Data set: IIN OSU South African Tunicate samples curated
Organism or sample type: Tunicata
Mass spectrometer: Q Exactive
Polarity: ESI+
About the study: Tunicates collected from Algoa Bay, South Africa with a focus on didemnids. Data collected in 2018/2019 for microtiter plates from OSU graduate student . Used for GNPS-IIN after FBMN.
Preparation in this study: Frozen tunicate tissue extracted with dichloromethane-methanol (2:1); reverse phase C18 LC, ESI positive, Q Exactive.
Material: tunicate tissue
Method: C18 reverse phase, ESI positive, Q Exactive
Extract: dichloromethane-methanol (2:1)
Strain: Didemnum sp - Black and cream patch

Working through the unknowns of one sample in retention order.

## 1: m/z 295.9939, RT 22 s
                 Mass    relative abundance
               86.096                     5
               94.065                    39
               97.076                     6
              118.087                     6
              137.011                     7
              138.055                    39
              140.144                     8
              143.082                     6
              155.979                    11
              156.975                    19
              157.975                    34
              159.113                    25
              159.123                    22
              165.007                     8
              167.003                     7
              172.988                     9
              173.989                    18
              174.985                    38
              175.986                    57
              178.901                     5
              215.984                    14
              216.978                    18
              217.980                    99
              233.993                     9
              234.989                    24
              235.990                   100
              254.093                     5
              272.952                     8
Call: Likely inorganic or metal-containing ion.

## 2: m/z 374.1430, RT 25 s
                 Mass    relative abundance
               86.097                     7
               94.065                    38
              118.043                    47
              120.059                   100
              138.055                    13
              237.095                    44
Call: By mass alone: 94.065 C6H8N+, 86.097 C5H12N+.

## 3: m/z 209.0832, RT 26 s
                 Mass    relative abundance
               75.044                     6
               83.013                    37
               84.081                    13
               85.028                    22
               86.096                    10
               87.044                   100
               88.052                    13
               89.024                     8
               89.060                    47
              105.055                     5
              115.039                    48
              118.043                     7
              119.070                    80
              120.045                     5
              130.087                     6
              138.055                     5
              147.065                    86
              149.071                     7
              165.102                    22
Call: By mass alone: 130.087 C6H12NO2+, 119.070 C5H11O3+, 105.055 C4H9O3+, 89.060 C4H9O2+, 89.024 C3H5O3+, 87.044 C4H7O2+, 75.044 C3H7O2+.

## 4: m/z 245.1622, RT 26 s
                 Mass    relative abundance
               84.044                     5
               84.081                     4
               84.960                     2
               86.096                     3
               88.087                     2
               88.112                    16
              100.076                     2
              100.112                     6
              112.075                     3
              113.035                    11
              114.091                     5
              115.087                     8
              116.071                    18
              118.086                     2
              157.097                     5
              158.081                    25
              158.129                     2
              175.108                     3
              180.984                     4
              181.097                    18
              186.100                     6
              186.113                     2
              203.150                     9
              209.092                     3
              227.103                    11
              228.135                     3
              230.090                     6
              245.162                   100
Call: Likely formula C10H20N4O3 ([M+H]+, ion C10H21N4O3+). Class: Carboxylic acids and derivatives.
Candidates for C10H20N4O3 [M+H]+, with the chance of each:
  CC(=O)NC(CCCNC(=N)N(C)C)C(=O)O (in silico), p=0.11
  CCNC(N)=NCCCC(NC(C)=O)C(=O)O, p=0.07
  CN=C(NC)NCCCC(NC(C)=O)C(=O)O (in silico), p=0.04
  something else, p=0.78
Fragment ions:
  m/z 84.044 C4H6NO+ (loss of C6H15N3O2)
  m/z 84.081 C5H10N+ (loss of C5H11N3O3)
  m/z 86.096 C5H12N+ (loss of C5H9N3O3)
  m/z 88.087 C3H10N3+ (loss of C7H11NO3)
  m/z 88.112 C5H14N+ (loss of C5H7N3O3)
  m/z 100.076 C5H10NO+ (loss of C5H11N3O2)
  m/z 100.112 C6H14N+ (loss of C4H7N3O3)
  m/z 112.075 C6H10NO+ (loss of C4H11N3O2)
  m/z 113.035 C4H5N2O2+ (loss of C6H16N2O)
  m/z 114.091 C6H12NO+ (loss of C4H9N3O2)
  m/z 115.087 C5H11N2O+ (loss of C5H10N2O2)
  m/z 116.071 C5H10NO2+ (loss of C5H11N3O)
  m/z 118.086 C5H12NO2+ (loss of C5H9N3O)
  m/z 157.097 C7H13N2O2+ (loss of C3H8N2O)
  m/z 158.081 C7H12NO3+ (loss of C3H9N3)
  m/z 158.129 C7H16N3O+ (loss of C3H5NO2)
  m/z 175.108 C7H15N2O3+ (loss of C3H6N2)
  m/z 181.097 C9H13N2O2+ (loss of CH8N2O)
  m/z 186.113 C9H16NO3+ (loss of CH5N3)
  m/z 203.150 C8H19N4O2+ (loss of C2H2O)
  m/z 228.135 C10H18N3O3+ (loss of NH3)
  m/z 245.162 C10H21N4O3+ precursor

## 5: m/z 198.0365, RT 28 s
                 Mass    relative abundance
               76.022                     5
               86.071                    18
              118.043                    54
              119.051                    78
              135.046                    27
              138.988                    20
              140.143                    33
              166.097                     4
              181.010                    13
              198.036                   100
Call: Mass differences fit NH3 to 181.010.

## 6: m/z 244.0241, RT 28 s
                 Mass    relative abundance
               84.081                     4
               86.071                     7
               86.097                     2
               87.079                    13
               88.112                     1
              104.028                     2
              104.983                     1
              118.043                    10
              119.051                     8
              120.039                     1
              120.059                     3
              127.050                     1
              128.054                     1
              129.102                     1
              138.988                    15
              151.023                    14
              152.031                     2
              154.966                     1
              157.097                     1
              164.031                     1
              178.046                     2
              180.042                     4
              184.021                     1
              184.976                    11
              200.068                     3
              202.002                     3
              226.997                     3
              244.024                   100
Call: Mass differences fit NH3 to 226.997. By mass alone: 127.050 C5H7N2O2+.

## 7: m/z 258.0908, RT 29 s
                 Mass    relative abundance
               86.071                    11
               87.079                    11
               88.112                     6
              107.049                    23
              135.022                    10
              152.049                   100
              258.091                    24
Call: Likely formula C10H15N3O3S ([M+H]+, ion C10H16N3O3S+).
Candidates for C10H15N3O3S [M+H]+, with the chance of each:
  N=C(N)NCCS(=O)(=O)Cc1ccc(O)cc1 (in silico), p=0.18
  something else, p=0.82
Fragment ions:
  m/z 86.071 C3H8N3+ (loss of C7H8O3S)
  m/z 107.049 C7H7O+ (loss of C3H9N3O2S)
  m/z 135.022 C3H7N2O2S+ (loss of C7H9NO)
  m/z 152.049 C3H10N3O2S+ (loss of C7H6O)
  m/z 258.091 C10H16N3O3S+ precursor

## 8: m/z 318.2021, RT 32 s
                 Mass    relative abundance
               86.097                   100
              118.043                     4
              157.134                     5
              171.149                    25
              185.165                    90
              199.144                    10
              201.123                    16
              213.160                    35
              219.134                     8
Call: Tentatively Ile-Ser-Val, CCC(C)C(N)C(=O)NC(CO)C(=O)NC(C(=O)O)C(C)C or a related isomer (C14H27N3O5, [M+H]+). Class: Polypeptides.
Fragment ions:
  m/z 86.097 C5H12N+
  m/z 157.134 C8H17N2O+ (loss of C6H11NO4)
  m/z 171.149 C9H19N2O+ (loss of C5H9NO4)
  m/z 185.165 C10H21N2O+ (loss of C4H7NO4)
  m/z 199.144 C10H19N2O2+ (loss of C4H9NO3)
  m/z 201.123 C9H17N2O3+ (loss of C5H11NO2)
  m/z 213.160 C11H21N2O2+ (loss of C3H7NO3)
  m/z 219.134 C9H19N2O4+ (loss of C5H9NO)

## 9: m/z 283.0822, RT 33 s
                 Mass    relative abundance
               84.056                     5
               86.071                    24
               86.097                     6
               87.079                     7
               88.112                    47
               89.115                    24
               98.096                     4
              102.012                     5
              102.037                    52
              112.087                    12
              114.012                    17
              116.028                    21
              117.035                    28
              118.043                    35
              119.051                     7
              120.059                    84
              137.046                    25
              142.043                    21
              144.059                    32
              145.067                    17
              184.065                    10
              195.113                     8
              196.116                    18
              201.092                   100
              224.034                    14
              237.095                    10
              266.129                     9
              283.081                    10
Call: Not annotated.

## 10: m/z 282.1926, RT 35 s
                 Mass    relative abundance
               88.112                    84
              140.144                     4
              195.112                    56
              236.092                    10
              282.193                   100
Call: By mass alone: 88.112 C5H14N+.

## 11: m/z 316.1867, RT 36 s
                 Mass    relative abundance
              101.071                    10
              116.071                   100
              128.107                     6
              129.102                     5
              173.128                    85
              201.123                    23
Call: Tentatively Val-Thr-Pro, CC(C)C(N)C(=O)NC(C(=O)N1CCCC1C(=O)O)C(C)O or a related isomer (C14H25N3O5, [M+H]+). Class: Carboxylic acids and derivatives.
Candidates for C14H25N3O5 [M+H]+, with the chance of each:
  Thr-Val-Pro, CC(C)C(NC(=O)C(N)C(C)O)C(=O)N1CCCC1C(=O)O, p=0.29
  Val-Thr-Pro, CC(C)C(N)C(=O)NC(C(=O)N1CCCC1C(=O)O)C(C)O, p=0.05
  Leu-Ser-Pro, CC(C)CC(N)C(=O)NC(CO)C(=O)N1CCCC1C(=O)O, p=0.04
  Ser-Leu-Pro, CC(C)CC(NC(=O)C(N)CO)C(=O)N1CCCC1C(=O)O, p=0.04
  something else, p=0.58
Fragment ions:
  m/z 101.071 C4H9N2O+
  m/z 116.071 C5H10NO2+
  m/z 128.107 C7H14NO+ (loss of C7H12N2O4)
  m/z 129.102 C6H13N2O+ (loss of C8H13NO4)
  m/z 173.128 C8H17N2O2+ (loss of C6H9NO3)
  m/z 201.123 C9H17N2O3+ (loss of C5H9NO2)

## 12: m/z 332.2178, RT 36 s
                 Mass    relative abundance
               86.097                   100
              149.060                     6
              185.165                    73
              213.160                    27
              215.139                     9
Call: Tentatively Leu-Val-Thr, CC(C)CC(N)C(=O)NC(C(=O)NC(C(=O)O)C(C)O)C(C)C or a related isomer (C15H29N3O5, [M+H]+). Class: Polypeptides.
Candidates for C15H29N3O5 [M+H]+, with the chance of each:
  Leu-Val-Thr, CC(C)CC(N)C(=O)NC(C(=O)NC(C(=O)O)C(C)O)C(C)C, p=0.09
  Val-Leu-Thr, CC(C)CC(NC(=O)C(N)C(C)C)C(=O)NC(C(=O)O)C(C)O, p=0.05
  Ile-Val-Thr, CCC(C)C(N)C(=O)NC(C(=O)NC(C(=O)O)C(C)O)C(C)C, p=0.04
  something else, p=0.82
Fragment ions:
  m/z 86.097 C5H12N+
  m/z 149.060 C9H9O2+ (loss of C6H21N3O3)
  m/z 185.165 C10H21N2O+ (loss of C5H9NO4)
  m/z 213.160 C11H21N2O2+ (loss of C4H9NO3)
  m/z 215.139 C10H19N2O3+ (loss of C5H11NO2)

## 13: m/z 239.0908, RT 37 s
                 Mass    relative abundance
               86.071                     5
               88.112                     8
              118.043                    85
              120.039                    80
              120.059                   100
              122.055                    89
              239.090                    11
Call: Ion formula probably C6H17N6S2+. The selected precursor is its M+2 isotope peak.

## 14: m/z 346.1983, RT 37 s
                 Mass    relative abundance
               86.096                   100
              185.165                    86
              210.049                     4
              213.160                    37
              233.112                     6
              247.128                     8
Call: Likely formula C15H27N3O6 ([M+H]+, ion C15H28N3O6+).
Candidates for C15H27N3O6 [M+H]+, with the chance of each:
  Leu-Val-Asp, CC(C)CC(N)C(=O)NC(C(=O)NC(CC(=O)O)C(=O)O)C(C)C, p=0.30
  Ile-Val-Asp, CCC(C)C(N)C(=O)NC(C(=O)NC(CC(=O)O)C(=O)O)C(C)C, p=0.10
  something else, p=0.60
Fragment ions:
  m/z 86.096 C5H12N+
  m/z 185.165 C10H21N2O+ (loss of C5H7NO5)
  m/z 213.160 C11H21N2O2+ (loss of C4H7NO4)
  m/z 233.112 C9H17N2O5+ (loss of C6H11NO)
  m/z 247.128 C10H19N2O5+ (loss of C5H9NO)

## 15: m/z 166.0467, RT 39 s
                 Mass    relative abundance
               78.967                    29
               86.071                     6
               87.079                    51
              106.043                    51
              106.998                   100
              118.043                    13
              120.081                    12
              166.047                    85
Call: [M+H]+ of C4H11N3S2; best candidate, uncertain: 2-[2-(methyldisulfanyl)ethyl]guanidine, CSSCCN=C(N)N.
Candidates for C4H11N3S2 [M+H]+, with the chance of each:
  2-[2-(methyldisulfanyl)ethyl]guanidine, CSSCCN=C(N)N, p=0.67
  something else, p=0.33
Fragment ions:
  m/z 78.967 CH3S2+ (loss of C3H9N3)
  m/z 86.071 C3H8N3+ (loss of CH4S2)
  m/z 106.998 C3H7S2+ (loss of CH5N3)
  m/z 118.043 C3H8N3S+ (loss of CH4S)
  m/z 166.047 C4H12N3S2+ precursor

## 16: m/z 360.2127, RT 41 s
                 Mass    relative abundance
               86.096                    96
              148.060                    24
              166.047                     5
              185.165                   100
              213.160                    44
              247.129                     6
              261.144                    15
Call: Tentatively Ile-Val-Glu, CCC(C)C(N)C(=O)NC(C(=O)NC(CCC(=O)O)C(=O)O)C(C)C or a related isomer (C16H29N3O6, [M+H]+).
Candidates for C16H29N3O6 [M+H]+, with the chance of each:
  Leu-Val-Glu, CC(C)CC(N)C(=O)NC(C(=O)NC(CCC(=O)O)C(=O)O)C(C)C, p=0.18
  Ile-Val-Glu, CCC(C)C(N)C(=O)NC(C(=O)NC(CCC(=O)O)C(=O)O)C(C)C, p=0.09
  Val-Leu-Glu, CC(C)CC(NC(=O)C(N)C(C)C)C(=O)NC(CCC(=O)O)C(=O)O, p=0.04
  something else, p=0.69
Fragment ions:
  m/z 86.096 C5H12N+
  m/z 148.060 C5H10NO4+
  m/z 185.165 C10H21N2O+ (loss of C6H9NO5)
  m/z 213.160 C11H21N2O2+ (loss of C5H9NO4)
  m/z 247.129 C10H19N2O5+ (loss of C6H11NO)
  m/z 261.144 C11H21N2O5+ (loss of C5H9NO)

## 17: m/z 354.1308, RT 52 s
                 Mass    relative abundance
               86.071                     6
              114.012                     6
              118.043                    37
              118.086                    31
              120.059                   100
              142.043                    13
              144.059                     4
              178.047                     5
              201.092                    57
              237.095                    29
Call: Tentative formulas, best first: C16H24N3O2S2+ (91% of fragment height). By mass alone: 118.086 C5H12NO2+, 86.071 C3H8N3+.

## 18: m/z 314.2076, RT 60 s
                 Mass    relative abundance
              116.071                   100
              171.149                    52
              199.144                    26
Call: Tentatively Val-Val-Pro, CC(C)C(N)C(=O)NC(C(=O)N1CCCC1C(=O)O)C(C)C or a related isomer (C15H27N3O4, [M+H]+).
Candidates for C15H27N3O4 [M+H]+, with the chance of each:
  Val-Val-Pro, CC(C)C(N)C(=O)NC(C(=O)N1CCCC1C(=O)O)C(C)C, p=0.68
  something else, p=0.32
Fragment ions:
  m/z 116.071 C5H10NO2+ (loss of C10H18N2O2)
  m/z 171.149 C9H19N2O+ (loss of C6H9NO3)
  m/z 199.144 C10H19N2O2+ (loss of C5H9NO2)

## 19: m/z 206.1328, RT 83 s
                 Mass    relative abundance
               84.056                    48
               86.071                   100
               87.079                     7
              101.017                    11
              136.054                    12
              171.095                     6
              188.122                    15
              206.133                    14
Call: Tentative formulas, best first: C8H20N3OS+ (90% of fragment height). Top candidate: [M+H]+ of C8H19N3OS. Assuming C8H20N3OS+: fragments: 188.122 C8H18N3S+, 171.095 C8H15N2S+, 136.054 C3H10N3OS+, 101.017 C3H5N2S+, 86.071 C3H8N3+, 84.056 C3H6N3+. Mass differences fit H2O to 188.122.
